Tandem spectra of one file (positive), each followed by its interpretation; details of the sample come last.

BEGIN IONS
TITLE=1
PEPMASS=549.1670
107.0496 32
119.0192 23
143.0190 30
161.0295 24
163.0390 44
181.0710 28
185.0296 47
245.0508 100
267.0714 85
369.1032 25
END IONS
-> Precursor loses C6H12O6 to 369.1032. Fragments with one fitting formula: 107.0496 C7H7O+. Collision energy 27.5.

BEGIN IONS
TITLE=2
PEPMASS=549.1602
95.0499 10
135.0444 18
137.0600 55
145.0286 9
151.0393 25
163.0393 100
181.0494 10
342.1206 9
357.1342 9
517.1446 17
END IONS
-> Fragments with one fitting formula: 95.0499 C6H7O+. Collision energy 27.5.

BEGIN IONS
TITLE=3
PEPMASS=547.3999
67.0551 88 C5H7+
79.0549 40 C6H7+
81.0342 43 C5H5O+
81.0706 80 C6H9+
91.0548 35 C7H7+
93.0704 42 C7H9+
95.0861 52 C7H11+
193.1225 37 C12H17O2+
211.1329 41 C12H19O3+
547.3994 100 C33H55O6+ (precursor)
END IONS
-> Best ion formula, uncertain: C33H55O6+. Collision energy 27.5.

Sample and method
Study organism: Nyssa sinensis
MS platform: Q Exactive
Study: Reference metabolome of Nyssa sinensis, several tissues, redundant spectra removed
